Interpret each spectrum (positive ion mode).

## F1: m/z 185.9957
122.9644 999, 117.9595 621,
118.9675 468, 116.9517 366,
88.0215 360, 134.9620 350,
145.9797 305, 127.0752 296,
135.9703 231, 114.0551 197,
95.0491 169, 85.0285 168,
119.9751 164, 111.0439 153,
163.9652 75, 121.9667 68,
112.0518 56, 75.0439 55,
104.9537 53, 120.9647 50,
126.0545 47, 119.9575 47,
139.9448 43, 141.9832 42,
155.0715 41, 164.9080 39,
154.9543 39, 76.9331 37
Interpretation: Reads as inorganic or metal-containing ion. Retention time: 11.9 min.

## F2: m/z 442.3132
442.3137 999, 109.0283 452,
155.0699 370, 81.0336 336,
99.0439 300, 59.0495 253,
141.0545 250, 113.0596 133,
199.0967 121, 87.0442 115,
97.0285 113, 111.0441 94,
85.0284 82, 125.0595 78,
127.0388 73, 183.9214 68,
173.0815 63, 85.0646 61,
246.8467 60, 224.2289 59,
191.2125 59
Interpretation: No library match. No confident formula. Low-mass fragments fit 141.0545 C7H9O3+, 127.0388 C6H7O3+, 125.0595 C7H9O2+, 113.0596 C6H9O2+, 111.0441 C6H7O2+, 109.0283 C6H5O2+, 99.0439 C5H7O2+, 97.0285 C5H5O2+, 87.0442 C4H7O2+, 85.0646 C5H9O+, 85.0284 C4H5O2+, 81.0336 C5H5O+, 59.0495 C3H7O+. Retention time: 5.8 min.

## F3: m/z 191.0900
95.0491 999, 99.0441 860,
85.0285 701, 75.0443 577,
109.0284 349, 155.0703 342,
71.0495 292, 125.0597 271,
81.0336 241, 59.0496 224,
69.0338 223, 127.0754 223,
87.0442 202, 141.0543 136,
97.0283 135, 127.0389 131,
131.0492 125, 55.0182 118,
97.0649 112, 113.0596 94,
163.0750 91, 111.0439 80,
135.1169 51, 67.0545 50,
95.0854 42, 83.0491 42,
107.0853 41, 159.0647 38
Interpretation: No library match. No confident formula. Low-mass fragments fit 127.0754 C7H11O2+, 125.0597 C7H9O2+, 113.0596 C6H9O2+, 99.0441 C5H7O2+, 97.0649 C6H9O+, 87.0442 C4H7O2+, 85.0285 C4H5O2+, 75.0443 C3H7O2+, 71.0495 C4H7O+, 69.0338 C4H5O+, 67.0545 C5H7+, 59.0496 C3H7O+, 55.0182 C3H3O+. Retention time: 6.2 min.

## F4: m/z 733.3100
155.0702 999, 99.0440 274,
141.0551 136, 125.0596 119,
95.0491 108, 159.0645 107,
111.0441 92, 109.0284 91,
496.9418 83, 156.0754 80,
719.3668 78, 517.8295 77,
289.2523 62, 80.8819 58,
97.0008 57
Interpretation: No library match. No confident formula. Low-mass fragments fit 155.0702 C8H11O3+, 141.0551 C7H9O3+, 125.0596 C7H9O2+, 111.0441 C6H7O2+, 109.0284 C6H5O2+, 99.0440 C5H7O2+, 95.0491 C6H7O+. Retention time: 6.0 min.

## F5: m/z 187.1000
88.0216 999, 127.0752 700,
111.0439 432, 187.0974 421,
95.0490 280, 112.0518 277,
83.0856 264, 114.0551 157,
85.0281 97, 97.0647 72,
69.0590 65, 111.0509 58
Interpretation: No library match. No confident formula. Low-mass fragments fit 83.0856 C6H11+. Retention time: 7.1 min.

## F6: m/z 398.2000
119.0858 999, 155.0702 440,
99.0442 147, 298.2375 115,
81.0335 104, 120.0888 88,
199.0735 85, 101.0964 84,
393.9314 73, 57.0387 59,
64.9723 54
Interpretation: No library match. No confident formula. Low-mass fragments fit 155.0702 C8H11O3+, 119.0858 C9H11+, 101.0964 C6H13O+, 99.0442 C5H7O2+, 81.0335 C5H5O+. Retention time: 6.9 min.

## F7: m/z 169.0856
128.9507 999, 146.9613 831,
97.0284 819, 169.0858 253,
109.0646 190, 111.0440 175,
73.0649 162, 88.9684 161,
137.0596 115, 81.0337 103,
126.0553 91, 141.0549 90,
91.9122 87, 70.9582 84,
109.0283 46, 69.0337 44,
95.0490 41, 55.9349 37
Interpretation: Likely formula C9H12O3 ([M+H]+, ion C9H13O3+). Retention time: 6.1 min.

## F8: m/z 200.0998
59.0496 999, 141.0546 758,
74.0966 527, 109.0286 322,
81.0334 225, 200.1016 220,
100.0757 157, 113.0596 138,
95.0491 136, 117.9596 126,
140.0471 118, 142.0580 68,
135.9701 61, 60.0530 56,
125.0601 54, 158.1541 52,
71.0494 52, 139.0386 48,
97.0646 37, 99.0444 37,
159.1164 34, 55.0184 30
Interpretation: Ion formula C10H15O4+; adduct and structure open. The selected precursor is its M+1 isotope peak. Retention time: 7.3 min.

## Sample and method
Source: Homo sapiens
Mass spectrometer: Q Exactive
This injection: time: 19:00 h; extract: 80% methanol; material: saliva
Dataset: SEED - Saliva Dataset
Tags: saliva, human, SEED
MassIVE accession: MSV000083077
